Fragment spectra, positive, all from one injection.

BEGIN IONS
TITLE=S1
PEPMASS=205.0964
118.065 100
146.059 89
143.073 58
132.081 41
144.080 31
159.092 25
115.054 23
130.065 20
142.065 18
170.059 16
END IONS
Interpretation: Ion formula C11H13N2O2+; adduct and structure open. A better scan would help confirm this. Estimated probability 0.92. It comes off at 56 s.
Structure candidates for C11H12N2O2 [M+H]+, most likely first: Tryptophan, NC(Cc1c[nH]c2ccccc12)C(=O)O (31%) | not listed (69%)
Peak formulas, by exact mass: 115.054: C9H7+ | 118.065: C8H8N+ | 132.081: C9H10N+ | 142.065: C10H8N+ | 143.073: C10H9N+• | 159.092: C10H11N2+

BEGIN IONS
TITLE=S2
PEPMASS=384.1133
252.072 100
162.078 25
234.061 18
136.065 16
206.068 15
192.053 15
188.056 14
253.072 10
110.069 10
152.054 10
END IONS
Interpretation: Likely S-N6-succinyladenosine, O=C(O)CC(Nc1ncnc2c1ncn2C1OC(CO)C(O)C1O)C(=O)O (C14H17N5O8, [M+H]+). Estimated probability 0.82. It comes off at 46 s.
Structure candidates for C14H17N5O8 [M+H]+, most likely first: S-N6-succinyladenosine, O=C(O)CC(Nc1ncnc2c1ncn2C1OC(CO)C(O)C1O)C(=O)O (82%) | not listed (18%)
Peak formulas, by exact mass: 136.065: C7H8N2O+• | 188.056: C7H10NO5+ | 192.053: C7H6N5O2+ | 234.061: C8H12NO7+

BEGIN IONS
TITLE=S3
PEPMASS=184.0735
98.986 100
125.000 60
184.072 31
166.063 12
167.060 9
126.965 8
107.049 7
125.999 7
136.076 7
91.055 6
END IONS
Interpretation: Ion formula C5H15NO4P+; adduct and structure open. A better scan would help confirm this. Estimated probability 0.97. It comes off at 20 s.
Peak formulas, by exact mass: 98.986: H4O4P+ | 125.000: C2H6O4P+ | 166.063: C5H13NO3P+

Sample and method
Organism or sample type: Homo sapiens
Acquired on: maXis
Method: aqueous extract, maXis
Material: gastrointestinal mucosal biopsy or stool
Data set: Human dataset
Keywords: Human, Gastrointestinal tract
Repository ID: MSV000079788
